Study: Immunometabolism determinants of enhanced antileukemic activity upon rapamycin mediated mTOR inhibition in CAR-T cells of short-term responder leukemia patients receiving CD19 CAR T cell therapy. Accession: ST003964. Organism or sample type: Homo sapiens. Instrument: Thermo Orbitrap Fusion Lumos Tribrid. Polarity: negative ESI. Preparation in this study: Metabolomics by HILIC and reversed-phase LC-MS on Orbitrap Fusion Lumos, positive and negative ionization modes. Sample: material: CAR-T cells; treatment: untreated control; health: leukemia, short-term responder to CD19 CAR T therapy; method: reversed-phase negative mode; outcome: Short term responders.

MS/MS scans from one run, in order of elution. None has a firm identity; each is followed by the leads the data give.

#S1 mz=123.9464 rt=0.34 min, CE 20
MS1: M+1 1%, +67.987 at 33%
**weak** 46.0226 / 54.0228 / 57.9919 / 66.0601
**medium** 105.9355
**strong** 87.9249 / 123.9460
Likely inorganic or metal-containing ion. A better scan would help confirm this. Estimated probability 0.78.

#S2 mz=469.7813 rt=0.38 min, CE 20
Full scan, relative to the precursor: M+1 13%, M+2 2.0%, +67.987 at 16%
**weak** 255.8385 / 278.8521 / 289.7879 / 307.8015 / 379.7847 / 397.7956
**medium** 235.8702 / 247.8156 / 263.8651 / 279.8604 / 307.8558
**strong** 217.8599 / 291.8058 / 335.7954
Likely inorganic or metal-containing ion. Estimated probability 0.80.

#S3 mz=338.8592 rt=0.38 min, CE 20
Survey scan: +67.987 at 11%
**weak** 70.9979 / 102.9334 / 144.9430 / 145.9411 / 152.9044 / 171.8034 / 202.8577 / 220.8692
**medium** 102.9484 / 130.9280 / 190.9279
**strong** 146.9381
Likely inorganic or metal-containing ion. Estimated probability 0.80.

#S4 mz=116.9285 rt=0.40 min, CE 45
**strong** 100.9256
Likely inorganic or metal-containing ion. Estimated probability 0.80.

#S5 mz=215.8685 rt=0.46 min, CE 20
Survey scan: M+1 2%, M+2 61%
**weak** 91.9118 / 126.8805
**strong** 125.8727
Likely inorganic or metal-containing ion. Estimated probability 0.80.

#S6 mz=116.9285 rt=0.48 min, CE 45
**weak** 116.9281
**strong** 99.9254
Likely inorganic or metal-containing ion. A better scan would help confirm this. Estimated probability 0.78.

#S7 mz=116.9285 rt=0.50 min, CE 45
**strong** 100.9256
Likely inorganic or metal-containing ion. Estimated probability 0.80.

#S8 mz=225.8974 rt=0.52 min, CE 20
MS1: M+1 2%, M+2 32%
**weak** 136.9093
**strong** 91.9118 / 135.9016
Likely inorganic or metal-containing ion. Estimated probability 0.80.

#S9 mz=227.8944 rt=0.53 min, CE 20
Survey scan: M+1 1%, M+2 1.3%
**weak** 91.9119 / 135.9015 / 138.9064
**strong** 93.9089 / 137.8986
Likely inorganic or metal-containing ion. Estimated probability 0.80.

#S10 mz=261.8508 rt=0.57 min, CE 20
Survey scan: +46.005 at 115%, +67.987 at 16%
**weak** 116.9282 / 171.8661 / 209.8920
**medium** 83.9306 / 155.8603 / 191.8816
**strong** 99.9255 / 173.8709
Likely inorganic or metal-containing ion. Estimated probability 0.80.

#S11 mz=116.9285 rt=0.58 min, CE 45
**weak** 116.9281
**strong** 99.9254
Likely inorganic or metal-containing ion. A better scan would help confirm this. Estimated probability 0.78.

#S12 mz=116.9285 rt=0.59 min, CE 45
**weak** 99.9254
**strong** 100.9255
Likely inorganic or metal-containing ion. Estimated probability 0.80.

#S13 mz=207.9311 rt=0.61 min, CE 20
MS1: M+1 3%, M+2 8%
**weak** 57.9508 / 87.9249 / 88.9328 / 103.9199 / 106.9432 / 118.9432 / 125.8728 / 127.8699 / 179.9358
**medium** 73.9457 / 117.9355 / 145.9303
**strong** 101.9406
Likely inorganic or metal-containing ion. Estimated probability 0.80.

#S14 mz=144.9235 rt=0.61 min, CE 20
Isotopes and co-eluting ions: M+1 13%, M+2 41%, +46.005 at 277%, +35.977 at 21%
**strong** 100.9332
Likely inorganic or metal-containing ion. Estimated probability 0.80.

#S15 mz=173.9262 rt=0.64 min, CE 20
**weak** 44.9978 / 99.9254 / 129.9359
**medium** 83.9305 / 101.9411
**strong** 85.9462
Likely inorganic or metal-containing ion. Estimated probability 0.80.
